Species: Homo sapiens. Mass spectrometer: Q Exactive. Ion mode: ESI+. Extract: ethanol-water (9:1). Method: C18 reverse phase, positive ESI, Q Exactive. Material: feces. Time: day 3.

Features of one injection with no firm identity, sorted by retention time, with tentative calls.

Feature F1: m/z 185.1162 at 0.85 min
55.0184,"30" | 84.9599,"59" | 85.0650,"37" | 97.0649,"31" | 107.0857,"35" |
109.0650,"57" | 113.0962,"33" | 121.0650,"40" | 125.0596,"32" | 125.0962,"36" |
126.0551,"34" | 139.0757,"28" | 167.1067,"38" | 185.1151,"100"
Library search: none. Formula: undetermined. Precursor loses H2O to 167.1067, C2H4O2 to 125.0962. Low-mass fragments fit 107.0857 C8H11+, 55.0184 C3H3O+.

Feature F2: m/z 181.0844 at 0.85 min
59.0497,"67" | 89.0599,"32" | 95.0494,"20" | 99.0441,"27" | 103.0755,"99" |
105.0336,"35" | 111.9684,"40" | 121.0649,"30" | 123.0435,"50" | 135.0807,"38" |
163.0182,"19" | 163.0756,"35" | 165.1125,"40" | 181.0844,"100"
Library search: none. Formula: undetermined. Low-mass fragments fit 89.0599 C4H9O2+, 59.0497 C3H7O+. Possible markers: 89.0599 (polyethylene glycol unit).

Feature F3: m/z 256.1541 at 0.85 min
71.0858,"10" "C5H11+" | 81.0701,"19" "C6H9+" | 87.0441,"10" "C4H7O2+" | 89.0599,"100" "C4H9O2+" | 99.0441,"8" "C5H7O2+" |
105.0336,"16" "C7H5O+" | 123.0554,"8" | 133.0861,"62" "C6H13O3+" | 140.0683,"70" | 149.0597,"22" |
177.1124,"9" "C8H17O4+ (C5H5N lost)" | 224.0550,"9" | 239.1507,"57" "C13H21NO3+•" | 240.1524,"9"
Tentative composition C13H22NO4+. A better scan would help confirm this.

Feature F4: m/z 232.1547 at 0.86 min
69.0702,"66" "C5H9+" | 81.0701,"45" "C6H9+" | 95.0493,"45" "C6H7O+" | 97.0651,"69" "C6H9O+" | 137.0599,"42" "C8H9O2+ (C3H13NO2 lost)" |
149.0126,"45" | 151.9768,"40" | 157.0497,"22" | 186.1493,"100" "C10H20NO2+ (CH2O2 lost)" | 191.9715,"44" |
197.0817,"44" | 214.9998,"40" | 215.0900,"80" | 232.1553,"24" "C11H22NO4+ (precursor)"
Tentative composition C11H22NO4+.

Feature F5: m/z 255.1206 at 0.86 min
57.0704,"2" "C4H9+" | 69.0703,"5" "C5H9+" | 87.0442,"30" "C4H7O2+" | 89.0599,"33" "C4H9O2+" | 105.0337,"4" "C7H5O+" |
131.0703,"4" "C6H11O3+" | 133.0860,"17" "C6H13O3+" | 148.0369,"7" | 149.0600,"9" "C9H9O2+" | 163.0755,"6" "C10H11O2+ (CH9NaO3 lost)" |
213.9225,"6" | 224.0555,"4" | 239.1488,"16" | 255.1202,"100" "C11H20NaO5+ (precursor)"
C11H20NaO5+; most likely C11H20O5 as [M+Na]+. No structure assigned. A better scan would help confirm this.

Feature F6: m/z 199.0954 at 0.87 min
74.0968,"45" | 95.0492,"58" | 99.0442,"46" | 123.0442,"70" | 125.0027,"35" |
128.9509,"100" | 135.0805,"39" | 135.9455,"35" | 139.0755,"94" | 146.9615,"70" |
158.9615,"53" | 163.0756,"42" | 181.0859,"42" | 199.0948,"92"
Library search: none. Formula: undetermined. Precursor loses H2O to 181.0859, C2H4O2 to 139.0755, CH2O2 + H2O to 135.0805.

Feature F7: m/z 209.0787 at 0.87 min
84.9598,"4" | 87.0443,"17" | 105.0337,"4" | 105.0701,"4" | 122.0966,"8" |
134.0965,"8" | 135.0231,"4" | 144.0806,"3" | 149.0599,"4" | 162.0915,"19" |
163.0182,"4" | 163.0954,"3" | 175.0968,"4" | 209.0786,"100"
Tentative composition C9H14NaO4+.

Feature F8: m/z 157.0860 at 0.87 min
55.0184,"5" "C3H3O+" | 87.0442,"4" "C4H7O2+ (C4H6O lost)" | 97.0078,"10" | 97.0649,"100" "C6H9O+ (C2H4O2 lost)" | 98.0682,"7" |
106.9921,"16" | 111.0806,"15" "C7H11O+ (CH2O2 lost)" | 125.0027,"32" | 139.0755,"19" "C8H11O2+ (H2O lost)" | 157.0859,"14" "C8H13O3+ (precursor)"
C8H13O3+; most likely C8H12O3 as [M+H]+. No structure assigned.
Structure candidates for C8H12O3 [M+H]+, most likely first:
  6-(2-oxopropyl)oxan-2-one, CC(=O)CC1CCCC(=O)O1: 0.14
  5-butanoyloxolan-2-one, CCCC(=O)C1CCC(=O)O1: 0.08
  3-(3-oxobutyl)oxolan-2-one, CC(=O)CCC1CCOC1=O: 0.04
  none of these: 0.74

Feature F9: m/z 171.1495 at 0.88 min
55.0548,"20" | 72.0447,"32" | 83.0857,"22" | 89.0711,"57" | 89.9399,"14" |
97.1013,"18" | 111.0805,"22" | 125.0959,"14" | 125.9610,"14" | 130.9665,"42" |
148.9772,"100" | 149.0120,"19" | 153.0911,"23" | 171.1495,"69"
Tentative composition C9H19N2O+.

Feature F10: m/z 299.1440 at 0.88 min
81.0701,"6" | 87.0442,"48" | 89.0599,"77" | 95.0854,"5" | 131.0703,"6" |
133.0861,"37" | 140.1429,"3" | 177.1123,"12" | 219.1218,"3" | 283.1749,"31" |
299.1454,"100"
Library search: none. Tentative formulas, best first: C10H23N2O8+, score 0.10. Low-mass fragments fit 95.0854 C7H11+, 89.0599 C4H9O2+, 87.0442 C4H7O2+, 81.0701 C6H9+. Possible markers: 89.0599 (polyethylene glycol unit).

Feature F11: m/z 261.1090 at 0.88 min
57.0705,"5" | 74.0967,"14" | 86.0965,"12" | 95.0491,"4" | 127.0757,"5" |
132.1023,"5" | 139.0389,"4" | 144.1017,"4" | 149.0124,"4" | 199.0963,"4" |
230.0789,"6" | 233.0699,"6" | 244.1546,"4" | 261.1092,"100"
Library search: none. Formula: undetermined. Low-mass fragments fit 132.1023 C6H14NO2+, 127.0757 C7H11O2+, 86.0965 C5H12N+, 74.0967 C4H12N+, 57.0705 C4H9+. Possible markers: 86.0965 (leucine or isoleucine immonium).

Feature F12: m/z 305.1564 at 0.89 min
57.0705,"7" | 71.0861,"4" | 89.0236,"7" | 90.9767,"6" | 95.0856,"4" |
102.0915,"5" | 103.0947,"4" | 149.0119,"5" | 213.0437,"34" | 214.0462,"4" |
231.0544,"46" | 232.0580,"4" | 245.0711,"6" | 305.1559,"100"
Tentative composition C12H26NaO7+. Another ion of the same compound would help confirm this.

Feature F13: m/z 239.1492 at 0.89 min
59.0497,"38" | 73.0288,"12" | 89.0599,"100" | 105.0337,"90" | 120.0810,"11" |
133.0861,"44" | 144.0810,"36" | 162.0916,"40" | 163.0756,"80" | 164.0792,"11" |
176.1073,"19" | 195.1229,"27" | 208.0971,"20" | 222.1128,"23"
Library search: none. Formula: undetermined. Low-mass fragments fit 120.0810 C8H10N+, 89.0599 C4H9O2+, 59.0497 C3H7O+. Possible markers: 89.0599 (polyethylene glycol unit).

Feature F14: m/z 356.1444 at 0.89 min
70.0655,"19" "C4H8N+" | 73.0287,"9" "C3H5O2+" | 84.0446,"16" "C4H6NO+" | 89.0600,"9" "C4H9O2+" | 116.0707,"100" "C5H10NO2+" |
117.0742,"5" | 133.0858,"4" "C6H13O3+" | 140.0686,"10" | 195.0772,"6" "C9H11N2O3+" | 241.0816,"5" "C10H13N2O5+"
C15H22N3O7+; most likely C15H21N3O7 as [M+H]+. No structure assigned.
Structure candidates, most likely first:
  Glu-Glu-Pro, NC(CCC(=O)O)C(=O)NC(CCC(=O)O)C(=O)N1CCCC1C(=O)O as [M+H-H2O]+: 0.18
  O=C(O)CCC(NC(=O)C1CCC(=O)N1)C(=O)N1CCCC1C(=O)O as [M+H]+ (in silico): 0.13
  none of these: 0.69

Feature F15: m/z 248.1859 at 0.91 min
85.0651,"59" "C5H9O+" | 89.0237,"33" "C3H5O3+" | 107.0858,"20" "C8H11+" | 109.0650,"29" "C7H9O+" | 124.0873,"51" |
127.0753,"19" "C7H11O2+" | 149.0964,"26" "C10H13O+ (C2H13NO3 lost)" | 155.1068,"41" "C9H15O2+ (C3H11NO2 lost)" | 161.0957,"34" | 167.1071,"100" "C10H15O2+ (C2H11NO2 lost)" |
185.1174,"81" "C10H17O3+ (C2H9NO lost)" | 195.1018,"23" | 215.0900,"25" | 231.0820,"20"
C12H26NO4+; most likely C12H22O4 as [M+NH4]+. No structure assigned.

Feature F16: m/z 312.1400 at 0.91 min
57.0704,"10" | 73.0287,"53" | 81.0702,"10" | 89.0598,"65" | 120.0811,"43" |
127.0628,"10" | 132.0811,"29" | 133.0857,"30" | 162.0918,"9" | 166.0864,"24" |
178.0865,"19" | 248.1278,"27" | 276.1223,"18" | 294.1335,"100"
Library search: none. Formula: undetermined. Low-mass fragments fit 132.0811 C9H10N+, 89.0598 C4H9O2+, 81.0702 C6H9+, 73.0287 C3H5O2+, 57.0704 C4H9+. Possible markers: 89.0598 (polyethylene glycol unit).

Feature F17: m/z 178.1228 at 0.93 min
56.9654,"4" | 58.0657,"18" "C3H8N+" | 73.0288,"12" | 91.0544,"10" "C7H7+ (C4H9NO lost)" | 105.0337,"4" "C7H5O+ (C4H11N lost)" |
119.0493,"38" "C8H7O+ (C3H9N lost)" | 120.0526,"3" | 128.9509,"6" | 131.0017,"6" | 135.9455,"3" |
146.9615,"4" | 149.0124,"22" | 167.0230,"6" | 178.1229,"100" "C11H16NO+ (precursor)"
C11H16NO+; most likely C11H16NO as [M]+. No structure assigned.
Structure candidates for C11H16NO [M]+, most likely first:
  trimethyl(phenacyl)azanium, C[N+](C)(C)CC(=O)c1ccccc1: 0.50
  none of these: 0.50

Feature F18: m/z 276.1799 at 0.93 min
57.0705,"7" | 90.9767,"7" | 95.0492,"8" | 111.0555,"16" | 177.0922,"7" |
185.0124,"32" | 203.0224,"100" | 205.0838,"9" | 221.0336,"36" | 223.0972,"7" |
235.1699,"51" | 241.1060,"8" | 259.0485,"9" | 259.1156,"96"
Tentative composition C13H26NO5+. A better scan would help confirm this. Some main peaks are unassigned, so the spectrum may be mixed.

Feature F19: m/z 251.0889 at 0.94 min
59.0498,"12" "C3H7O+" | 73.0288,"13" "C3H5O2+" | 81.0701,"38" "C6H9+" | 87.0441,"21" "C4H7O2+" | 99.0441,"10" "C5H7O2+" |
104.1072,"76" | 127.1122,"13" "C8H15O+" | 137.0966,"9" "C9H13O+" | 155.1069,"44" "C9H15O2+ (C2HNaO3 lost)" | 179.1062,"10" |
197.1171,"41" | 209.0791,"77" "C9H14NaO4+ (C2H2O lost)" | 215.1283,"35" | 251.0882,"100" "C11H16NaO5+ (precursor)"
Tentative composition C11H16NaO5+. Another ion of the same compound would help confirm this.

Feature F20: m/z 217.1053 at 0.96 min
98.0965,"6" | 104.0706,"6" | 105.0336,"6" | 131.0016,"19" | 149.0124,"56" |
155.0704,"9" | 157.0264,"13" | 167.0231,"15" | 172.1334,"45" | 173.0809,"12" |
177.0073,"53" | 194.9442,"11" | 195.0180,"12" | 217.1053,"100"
Tentative composition C9H14N4NaO+. A better scan would help confirm this. Some main peaks are unassigned, so the spectrum may be mixed.

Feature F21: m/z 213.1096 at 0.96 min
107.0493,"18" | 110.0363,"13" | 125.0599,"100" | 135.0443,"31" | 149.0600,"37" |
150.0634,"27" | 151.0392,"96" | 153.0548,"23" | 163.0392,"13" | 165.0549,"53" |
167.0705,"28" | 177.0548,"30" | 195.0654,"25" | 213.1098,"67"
Tentative composition C9H18NaO4+. This spectrum alone may not be enough to confirm it. Some main peaks are unassigned, so the spectrum may be mixed.

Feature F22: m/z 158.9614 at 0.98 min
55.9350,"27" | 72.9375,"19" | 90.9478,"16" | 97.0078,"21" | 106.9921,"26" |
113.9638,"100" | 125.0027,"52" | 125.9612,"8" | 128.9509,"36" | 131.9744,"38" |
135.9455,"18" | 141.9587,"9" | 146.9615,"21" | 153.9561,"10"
Likely inorganic or metal-containing ion.

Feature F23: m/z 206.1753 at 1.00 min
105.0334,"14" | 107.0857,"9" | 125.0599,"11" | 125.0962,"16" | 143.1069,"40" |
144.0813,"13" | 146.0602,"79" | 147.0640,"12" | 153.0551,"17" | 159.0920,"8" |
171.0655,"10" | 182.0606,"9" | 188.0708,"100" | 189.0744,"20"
The ion is C10H24NO3+. A better scan would help confirm this. Some main peaks are unassigned, so the spectrum may be mixed.

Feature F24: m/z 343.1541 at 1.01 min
89.0599,"15" | 105.0337,"67" "C7H5O+" | 106.0371,"6" | 133.0860,"9" | 140.0684,"8" |
163.0756,"100" "C10H11O2+" | 164.0790,"12" | 183.0994,"55" | 184.1028,"5" | 327.2018,"5"
Tentatively Di(propylene glycol) dibenzoate, CC(COCC(C)OC(=O)c1ccccc1)OC(=O)c1ccccc1 (C20H22O5, [M+H]+). Likely class: Benzene and substituted derivatives.
Structure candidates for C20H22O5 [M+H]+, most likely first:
  Di(propylene glycol) dibenzoate, CC(COCC(C)OC(=O)c1ccccc1)OC(=O)c1ccccc1: 0.58
  2-(2-benzoyloxypropoxy)propyl benzoate, CC(COC(=O)c1ccccc1)OCC(C)OC(=O)c1ccccc1: 0.11
  3-(3-benzoyloxypropoxy)propyl benzoate, O=C(OCCCOCCCOC(=O)c1ccccc1)c1ccccc1: 0.10
  2-(1-benzoyloxypropan-2-yloxy)propyl benzoate, CC(COC(=O)c1ccccc1)OC(C)COC(=O)c1ccccc1: 0.09
  none of these: 0.12

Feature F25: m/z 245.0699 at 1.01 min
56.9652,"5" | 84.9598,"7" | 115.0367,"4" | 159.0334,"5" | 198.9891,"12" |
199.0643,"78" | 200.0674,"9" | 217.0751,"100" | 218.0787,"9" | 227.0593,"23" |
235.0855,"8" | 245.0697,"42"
Likely metal adduct ion.

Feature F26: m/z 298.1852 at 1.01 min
57.0704,"10" "C4H9+" | 69.0703,"7" "C5H9+" | 81.0700,"33" "C6H9+" | 87.0442,"100" "C4H7O2+" | 89.0601,"15" "C4H9O2+" |
95.0857,"16" "C7H11+" | 103.0391,"9" "C4H7O3+" | 107.0854,"9" "C8H11+" | 145.1012,"9" "C11H13+" | 170.0575,"75" |
175.0967,"8" | 235.1170,"14" "C10H19O6+ (C2H9NO lost)" | 239.0220,"8" | 257.0350,"22"
C12H28NO7+; most likely C12H24O7 as [M+NH4]+. No structure assigned. A better scan would help confirm this.
Structure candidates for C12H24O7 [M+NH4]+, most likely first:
  CCOC(=O)COCCOCCOCCOCCO: 0.16
  O=CCOCCOCCOCCOCCOCCO: 0.03
  none of these: 0.81

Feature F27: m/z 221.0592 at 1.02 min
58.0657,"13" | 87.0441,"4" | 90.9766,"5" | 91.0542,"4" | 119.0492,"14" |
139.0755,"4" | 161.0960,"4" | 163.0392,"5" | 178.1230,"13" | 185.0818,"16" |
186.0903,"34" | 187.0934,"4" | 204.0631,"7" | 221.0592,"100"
The ion is C10H10ClN4+. A better scan would help confirm this.

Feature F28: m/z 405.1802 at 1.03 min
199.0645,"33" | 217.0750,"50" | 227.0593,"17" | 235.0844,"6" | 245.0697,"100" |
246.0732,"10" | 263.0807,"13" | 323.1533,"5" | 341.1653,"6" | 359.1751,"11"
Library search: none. Tentative formulas, best first: C16H29N4O6S+, score 0.17. Precursor loses CH2O2 to 359.1751.

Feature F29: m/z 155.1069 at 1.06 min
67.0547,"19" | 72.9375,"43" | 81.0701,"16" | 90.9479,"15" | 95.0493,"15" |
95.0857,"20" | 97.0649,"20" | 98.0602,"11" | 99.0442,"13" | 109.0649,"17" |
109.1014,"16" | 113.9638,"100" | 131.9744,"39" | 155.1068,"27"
C9H15O2+; most likely C9H14O2 as [M+H]+. No structure assigned. Some main peaks are unassigned, so the spectrum may be mixed.
